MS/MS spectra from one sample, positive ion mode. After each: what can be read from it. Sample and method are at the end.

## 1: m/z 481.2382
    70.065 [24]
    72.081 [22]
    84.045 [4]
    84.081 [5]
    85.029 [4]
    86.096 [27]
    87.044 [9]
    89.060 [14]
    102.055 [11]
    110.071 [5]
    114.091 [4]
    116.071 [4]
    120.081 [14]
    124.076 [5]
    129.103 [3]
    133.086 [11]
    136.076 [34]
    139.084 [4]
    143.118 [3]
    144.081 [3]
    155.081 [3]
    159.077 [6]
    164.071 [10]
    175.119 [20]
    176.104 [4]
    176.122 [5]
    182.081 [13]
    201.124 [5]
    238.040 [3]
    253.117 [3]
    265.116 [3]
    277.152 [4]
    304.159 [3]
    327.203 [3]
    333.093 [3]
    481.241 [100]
Low-mass fragments fit 159.077 C6H11N2O3+, 155.081 C7H11N2O2+, 144.081 C10H10N+, 143.118 C7H15N2O+, 136.076 C8H10NO+, 133.086 C6H13O3+, 129.103 C6H13N2O+, 124.076 C7H10NO+, 120.081 C8H10N+, 116.071 C5H10NO2+, 114.091 C6H12NO+, 110.071 C5H8N3+, 102.055 C4H8NO2+, 89.060 C4H9O2+, 87.044 C4H7O2+, 86.096 C5H12N+, 85.029 C4H5O2+, 84.081 C5H10N+, 84.045 C4H6NO+, 72.081 C4H10N+, 70.065 C4H8N+. Observed at 110 s.

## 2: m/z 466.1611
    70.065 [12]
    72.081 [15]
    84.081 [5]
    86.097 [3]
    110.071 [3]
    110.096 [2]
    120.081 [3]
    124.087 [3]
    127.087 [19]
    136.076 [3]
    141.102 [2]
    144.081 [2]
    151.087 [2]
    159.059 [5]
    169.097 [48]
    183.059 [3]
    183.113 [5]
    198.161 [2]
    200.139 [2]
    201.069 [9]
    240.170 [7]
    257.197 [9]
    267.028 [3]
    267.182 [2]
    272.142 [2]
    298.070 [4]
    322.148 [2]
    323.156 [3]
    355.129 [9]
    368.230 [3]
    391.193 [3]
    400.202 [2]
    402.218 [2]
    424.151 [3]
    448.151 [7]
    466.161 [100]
Formula candidates: C24H24N3O7+, score 0.52; C19H29N3NaO7S+, score 0.13. The first would be C24H23N3O7 as [M+H]+. Under C24H24N3O7+: assigned ions: 448.151 C24H22N3O6+, 424.151 C22H22N3O6+, 355.129 C19H19N2O5+, 323.156 C23H19N2+, 298.070 C16H12NO5+, 201.069 C16H9+, 183.113 C9H15N2O2+, 169.097 C8H13N2O2+, 151.087 C8H11N2O+, 141.102 C7H13N2O+, 136.076 C8H10NO+, 127.087 C6H11N2O+, 124.087 C6H10N3+, 120.081 C8H10N+, 110.096 C7H12N+, 110.071 C5H8N3+, 86.097 C5H12N+, 84.081 C5H10N+, 72.081 C4H10N+, 70.065 C4H8N+. Mass differences fit H2O to 448.151. Observed at 111 s.

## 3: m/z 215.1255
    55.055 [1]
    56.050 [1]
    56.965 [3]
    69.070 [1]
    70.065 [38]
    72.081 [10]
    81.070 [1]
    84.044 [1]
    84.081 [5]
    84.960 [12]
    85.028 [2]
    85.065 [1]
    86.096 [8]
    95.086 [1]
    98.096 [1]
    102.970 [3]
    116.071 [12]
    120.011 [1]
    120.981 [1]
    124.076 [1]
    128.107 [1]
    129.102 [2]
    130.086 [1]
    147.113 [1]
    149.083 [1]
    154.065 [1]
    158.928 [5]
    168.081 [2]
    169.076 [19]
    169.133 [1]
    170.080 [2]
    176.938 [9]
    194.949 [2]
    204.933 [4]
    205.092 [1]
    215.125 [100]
Reads as inorganic or metal-containing ion. This scan alone may not settle the call. Observed at 111 s.

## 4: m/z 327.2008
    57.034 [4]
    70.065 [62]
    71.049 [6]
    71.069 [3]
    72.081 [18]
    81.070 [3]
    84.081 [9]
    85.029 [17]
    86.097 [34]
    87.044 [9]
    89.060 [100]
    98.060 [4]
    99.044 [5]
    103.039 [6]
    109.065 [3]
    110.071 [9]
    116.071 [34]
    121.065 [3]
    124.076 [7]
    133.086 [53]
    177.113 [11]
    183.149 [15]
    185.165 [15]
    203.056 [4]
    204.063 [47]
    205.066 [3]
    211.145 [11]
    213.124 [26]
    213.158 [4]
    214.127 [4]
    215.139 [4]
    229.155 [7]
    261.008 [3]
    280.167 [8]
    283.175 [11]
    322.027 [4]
Low-mass fragments fit 133.086 C6H13O3+, 124.076 C7H10NO+, 116.071 C5H10NO2+, 110.071 C5H8N3+, 103.039 C4H7O3+, 89.060 C4H9O2+, 87.044 C4H7O2+, 86.097 C5H12N+, 85.029 C4H5O2+, 84.081 C5H10N+, 72.081 C4H10N+, 71.049 C4H7O+, 70.065 C4H8N+. Observed at 111 s.

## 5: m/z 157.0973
    55.055 [8] C4H7+
    56.965 [33]
    57.034 [6] C3H5O+
    59.050 [11] C3H7O+
    67.055 [7] C5H7+
    69.070 [76] C5H9+
    70.065 [20] C4H8N+
    72.081 [41] C4H10N+
    73.065 [18] C4H9O+
    78.997 [6]
    81.070 [8] C6H9+
    84.081 [15] C5H10N+
    84.960 [8]
    85.065 [7] C5H9O+
    86.096 [21] C5H12N+
    93.070 [6]
    95.049 [6] C6H7O+
    97.008 [36]
    97.065 [9] C6H9O+
    98.060 [24] C5H8NO+
    98.096 [8] C6H12N+
    99.081 [6] C6H11O+
    106.992 [41]
    110.071 [27]
    111.968 [8]
    112.076 [6]
    112.112 [15]
    114.015 [6]
    115.087 [20] C5H11N2O+
    123.020 [7]
    123.117 [9]
    125.002 [100]
    129.091 [9]
    129.102 [15] C6H13N2O+
    135.044 [9]
    143.073 [7]
Best ion formula, uncertain: C7H13N2O2+. Observed at 112 s.

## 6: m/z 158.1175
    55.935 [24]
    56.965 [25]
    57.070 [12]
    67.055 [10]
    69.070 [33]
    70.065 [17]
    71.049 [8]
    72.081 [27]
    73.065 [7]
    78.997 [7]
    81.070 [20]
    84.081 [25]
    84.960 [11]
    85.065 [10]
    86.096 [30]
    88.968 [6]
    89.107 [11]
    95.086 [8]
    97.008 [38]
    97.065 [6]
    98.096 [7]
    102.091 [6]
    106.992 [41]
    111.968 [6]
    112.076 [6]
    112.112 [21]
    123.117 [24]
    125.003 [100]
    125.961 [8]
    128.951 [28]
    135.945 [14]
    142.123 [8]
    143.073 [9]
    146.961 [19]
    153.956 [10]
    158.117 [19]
Best ion formula, uncertain: C8H16NO2+. Much of the strong signal is not assigned to this ion. Observed at 111 s.

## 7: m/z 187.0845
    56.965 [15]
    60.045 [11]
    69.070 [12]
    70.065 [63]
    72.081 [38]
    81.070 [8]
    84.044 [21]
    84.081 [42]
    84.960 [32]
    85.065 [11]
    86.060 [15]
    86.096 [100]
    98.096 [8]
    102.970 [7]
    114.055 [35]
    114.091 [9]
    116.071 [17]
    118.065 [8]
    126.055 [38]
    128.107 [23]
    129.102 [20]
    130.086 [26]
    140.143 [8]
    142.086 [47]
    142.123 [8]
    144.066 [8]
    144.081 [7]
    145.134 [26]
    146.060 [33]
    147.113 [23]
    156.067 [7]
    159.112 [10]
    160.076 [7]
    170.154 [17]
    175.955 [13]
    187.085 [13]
Low-mass fragments fit 144.081 C10H10N+, 144.066 C6H10NO3+, 142.086 C7H12NO2+, 130.086 C6H12NO2+, 126.055 C6H8NO2+, 118.065 C8H8N+, 116.071 C5H10NO2+, 114.091 C6H12NO+, 114.055 C5H8NO2+, 86.060 C4H8NO+, 85.065 C5H9O+, 84.081 C5H10N+, 84.044 C4H6NO+, 81.070 C6H9+, 72.081 C4H10N+, 70.065 C4H8N+, 69.070 C5H9+, 60.045 C2H6NO+. Observed at 113 s.

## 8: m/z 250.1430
    55.055 [6] C4H7+
    56.050 [8] C3H6N+
    56.965 [22]
    69.070 [6] C5H9+
    70.065 [27] C4H8N+
    72.081 [39] C4H10N+
    84.044 [9] C4H6NO+
    84.081 [14] C5H10N+
    84.960 [13]
    86.097 [29] C5H12N+
    104.053 [10]
    105.070 [36] C8H9+
    109.076 [5]
    120.081 [13] C8H10N+
    121.028 [6] C7H5O2+
    122.096 [10] C8H12N+
    124.076 [8] C7H10NO+
    129.102 [6]
    130.065 [6] C9H8N+
    132.081 [100] C9H10N+
    177.022 [22]
    178.086 [48] C10H12NO2+
    195.033 [14]
    197.048 [5]
    203.118 [6]
    204.138 [16] C13H18NO+
    209.012 [13]
    215.059 [6]
    223.028 [74]
    227.022 [8]
    232.928 [9]
    233.128 [5]
    234.111 [10]
    239.070 [7]
    241.038 [67]
    250.142 [22] C14H20NO3+ (precursor)
Best ion formula, uncertain: C14H20NO3+. Observed at 113 s.

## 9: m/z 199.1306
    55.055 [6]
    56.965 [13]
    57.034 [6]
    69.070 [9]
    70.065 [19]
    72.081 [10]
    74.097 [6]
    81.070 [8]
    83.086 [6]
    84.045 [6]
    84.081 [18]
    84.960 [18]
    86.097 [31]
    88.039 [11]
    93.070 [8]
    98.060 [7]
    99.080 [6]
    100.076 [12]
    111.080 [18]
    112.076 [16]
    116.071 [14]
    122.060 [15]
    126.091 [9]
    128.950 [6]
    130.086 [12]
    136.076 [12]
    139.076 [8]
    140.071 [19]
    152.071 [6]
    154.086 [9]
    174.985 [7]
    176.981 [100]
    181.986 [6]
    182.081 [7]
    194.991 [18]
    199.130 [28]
Low-mass fragments fit 154.086 C8H12NO2+, 140.071 C7H10NO2+, 130.086 C6H12NO2+, 126.091 C7H12NO+, 74.097 C4H12N+. Observed at 112 s.

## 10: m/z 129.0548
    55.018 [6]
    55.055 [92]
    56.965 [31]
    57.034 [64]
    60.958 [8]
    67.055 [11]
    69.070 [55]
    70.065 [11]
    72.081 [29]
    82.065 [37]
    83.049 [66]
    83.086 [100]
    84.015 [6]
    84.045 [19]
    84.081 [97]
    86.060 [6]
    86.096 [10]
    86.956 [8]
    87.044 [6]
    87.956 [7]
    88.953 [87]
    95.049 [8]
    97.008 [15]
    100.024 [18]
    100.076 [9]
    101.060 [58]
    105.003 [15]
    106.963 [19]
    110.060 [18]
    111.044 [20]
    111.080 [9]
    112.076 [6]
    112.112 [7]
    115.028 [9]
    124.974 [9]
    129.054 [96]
Mass differences fit H2O to 111.044, CO to 101.060, CH2O2 to 83.049, C2H2O3 to 55.055. Low-mass fragments fit 111.044 C6H7O2+, 101.060 C5H9O2+, 95.049 C6H7O+, 87.044 C4H7O2+, 84.045 C4H6NO+, 83.049 C5H7O+, 69.070 C5H9+, 67.055 C5H7+, 57.034 C3H5O+, 55.055 C4H7+, 55.018 C3H3O+. Observed at 110 s.

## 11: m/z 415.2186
    70.065 [100] C4H8N+
    72.081 [17] C4H10N+
    75.056 [6] C2H7N2O+
    84.044 [4]
    84.081 [6] C5H10N+
    86.097 [24] C5H12N+
    89.060 [39] C4H9O2+
    102.055 [4] C4H8NO2+
    112.112 [7] C7H14N+
    116.071 [6] C5H10NO2+
    124.076 [5] C7H10NO+
    127.087 [4]
    128.070 [4] C6H10NO2+
    129.102 [6] C6H13N2O+
    132.102 [5] C6H14NO2+
    133.086 [19] C6H13O3+
    141.066 [6] C6H9N2O2+
    143.118 [4] C7H15N2O+
    144.081 [23] C10H10N+
    159.077 [6] C6H11N2O3+
    161.107 [4]
    169.061 [7] C7H9N2O3+
    173.092 [5] C7H13N2O3+
    173.129 [4]
    177.112 [6] C8H17O4+
    178.123 [15] C11H16NO+
    183.149 [7] C10H19N2O+
    186.087 [13] C7H12N3O3+
    187.071 [4]
    187.108 [9] C8H15N2O3+
    196.133 [8] C11H18NO2+
    215.139 [19] C10H19N2O3+
    229.155 [68] C11H21N2O3+
    237.160 [42] C13H21N2O2+
    241.155 [6] C12H21N2O3+
    255.171 [7] C13H23N2O3+
Likely formula C18H30N4O7 ([M+H]+, ion C18H31N4O7+). This scan alone may not settle the call. Observed at 109 s.

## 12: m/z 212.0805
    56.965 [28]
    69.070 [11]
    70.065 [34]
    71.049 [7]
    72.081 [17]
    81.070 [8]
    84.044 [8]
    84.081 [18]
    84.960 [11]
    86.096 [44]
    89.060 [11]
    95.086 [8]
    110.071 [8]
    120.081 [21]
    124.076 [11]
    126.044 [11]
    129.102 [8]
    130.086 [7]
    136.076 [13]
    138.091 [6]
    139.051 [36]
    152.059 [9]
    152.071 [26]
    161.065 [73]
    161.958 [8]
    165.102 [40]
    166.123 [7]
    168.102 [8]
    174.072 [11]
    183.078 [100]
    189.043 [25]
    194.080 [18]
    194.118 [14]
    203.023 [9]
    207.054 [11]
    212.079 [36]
Low-mass fragments fit 152.071 C8H10NO2+, 136.076 C8H10NO+, 130.086 C6H12NO2+, 129.102 C6H13N2O+, 120.081 C8H10N+, 89.060 C4H9O2+, 84.044 C4H6NO+, 81.070 C6H9+, 72.081 C4H10N+, 71.049 C4H7O+, 70.065 C4H8N+, 69.070 C5H9+. Observed at 109 s.

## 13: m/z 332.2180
    56.050 [4]
    70.065 [9] C4H8N+
    72.081 [22] C4H10N+
    74.060 [10] C3H8NO+
    84.044 [7] C4H6NO+
    84.081 [6] C5H10N+
    85.040 [3]
    86.096 [29] C5H12N+
    87.044 [4] C4H7O2+
    101.071 [18] C4H9N2O+
    116.071 [3]
    124.076 [4] C7H10NO+
    128.107 [7] C7H14NO+
    129.102 [10] C6H13N2O+
    130.086 [3]
    132.081 [8] C9H10N+
    132.102 [4] C6H14NO2+
    144.081 [4]
    149.060 [7] C9H9O2+
    154.086 [3]
    155.118 [4]
    158.118 [3]
    160.061 [5] C6H10NO4+
    173.128 [100] C8H17N2O2+
    174.132 [4]
    185.165 [3]
    187.087 [7]
    187.144 [41] C9H19N2O2+
    188.070 [4]
    201.123 [27] C9H17N2O3+
    215.139 [9] C10H19N2O3+
    216.114 [6] C12H14N3O+
    231.170 [4]
    233.095 [3]
    244.108 [4]
    275.110 [3]
Likely formula C15H29N3O5 ([M+H]+, ion C15H30N3O5+). Observed at 109 s.
Chance of each structure for C15H29N3O5 [M+H]+: Thr-Val-Leu, CC(C)CC(NC(=O)C(NC(=O)C(N)C(C)O)C(C)C)C(=O)O: 0.20; Thr-Val-Ile, CCC(C)C(NC(=O)C(NC(=O)C(N)C(C)O)C(C)C)C(=O)O: 0.14; something else: 0.66

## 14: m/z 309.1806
    70.065 [48] C4H8N+
    72.081 [39] C4H10N+
    81.070 [6] C6H9+
    84.044 [9] C4H6NO+
    84.081 [41] C5H10N+
    85.029 [11] C4H5O2+
    85.065 [7] C5H9O+
    86.096 [43] C5H12N+
    95.086 [8] C7H11+
    97.065 [6] C6H9O+
    97.076 [7] C5H9N2+
    107.049 [16] C7H7O+
    107.085 [7] C8H11+
    114.091 [68] C6H12NO+
    118.068 [7]
    120.081 [13] C8H10N+
    121.065 [7] C8H9O+
    124.076 [13] C7H10NO+
    128.071 [6] C6H10NO2+
    128.107 [10] C7H14NO+
    129.103 [15] C6H13N2O+
    130.086 [18] C6H12NO2+
    131.118 [100] C6H15N2O+
    136.076 [8] C8H10NO+
    147.113 [9] C6H15N2O2+
    151.076 [6] C9H11O2+
    166.086 [6] C9H12NO2+
    179.070 [17] C10H11O3+
    181.017 [6]
    197.089 [17]
    197.128 [26] C10H17N2O2+
    199.028 [12]
    211.104 [15]
    238.039 [6]
    262.990 [10]
    309.180 [40] C16H25N2O4+ (precursor)
Best ion formula, uncertain: C16H25N2O4+. Observed at 113 s.

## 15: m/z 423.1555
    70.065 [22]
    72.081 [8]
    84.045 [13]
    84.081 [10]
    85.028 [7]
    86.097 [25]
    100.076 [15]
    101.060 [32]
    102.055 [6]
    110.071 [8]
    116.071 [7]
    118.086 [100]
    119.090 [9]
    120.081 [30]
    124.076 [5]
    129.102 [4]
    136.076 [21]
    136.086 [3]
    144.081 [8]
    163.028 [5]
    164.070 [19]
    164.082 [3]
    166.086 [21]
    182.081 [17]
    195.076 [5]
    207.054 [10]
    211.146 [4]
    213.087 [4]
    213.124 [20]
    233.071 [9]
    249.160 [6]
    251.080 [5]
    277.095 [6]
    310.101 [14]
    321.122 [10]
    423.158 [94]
Formula candidates: C23H23N2O6+, score 0.21. Low-mass fragments fit 144.081 C10H10N+, 136.076 C8H10NO+, 124.076 C7H10NO+, 120.081 C8H10N+, 118.086 C5H12NO2+, 116.071 C5H10NO2+, 110.071 C5H8N3+, 102.055 C4H8NO2+, 101.060 C5H9O2+, 100.076 C5H10NO+, 86.097 C5H12N+, 85.028 C4H5O2+, 84.081 C5H10N+, 84.045 C4H6NO+, 72.081 C4H10N+, 70.065 C4H8N+. Observed at 112 s.

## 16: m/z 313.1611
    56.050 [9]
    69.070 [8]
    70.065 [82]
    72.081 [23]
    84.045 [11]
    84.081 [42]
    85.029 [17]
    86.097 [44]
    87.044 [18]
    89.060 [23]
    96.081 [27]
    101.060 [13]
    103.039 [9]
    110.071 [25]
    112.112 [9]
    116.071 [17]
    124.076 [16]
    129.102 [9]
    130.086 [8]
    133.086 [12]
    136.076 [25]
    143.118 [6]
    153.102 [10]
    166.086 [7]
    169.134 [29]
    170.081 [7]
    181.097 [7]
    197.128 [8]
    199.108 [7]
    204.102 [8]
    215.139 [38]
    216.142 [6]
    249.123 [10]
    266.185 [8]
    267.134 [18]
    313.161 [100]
Formula candidates: C12H21N6O4+, score 0.23. Low-mass fragments fit 133.086 C6H13O3+, 130.086 C6H12NO2+, 129.102 C6H13N2O+, 116.071 C5H10NO2+, 112.112 C7H14N+, 110.071 C5H8N3+, 103.039 C4H7O3+, 101.060 C5H9O2+, 96.081 C6H10N+, 89.060 C4H9O2+, 87.044 C4H7O2+, 86.097 C5H12N+, 85.029 C4H5O2+, 84.081 C5H10N+, 84.045 C4H6NO+, 72.081 C4H10N+, 70.065 C4H8N+, 69.070 C5H9+, 56.050 C3H6N+. Observed at 112 s.

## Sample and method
Species: Homo sapiens
Instrument: Q Exactive
Study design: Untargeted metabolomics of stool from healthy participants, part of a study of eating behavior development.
Clinical group: healthy
Material: stool
Method: C18 RP-UHPLC, Q Exactive, positive mode
Extract: ethanol-water (9:1)
Title: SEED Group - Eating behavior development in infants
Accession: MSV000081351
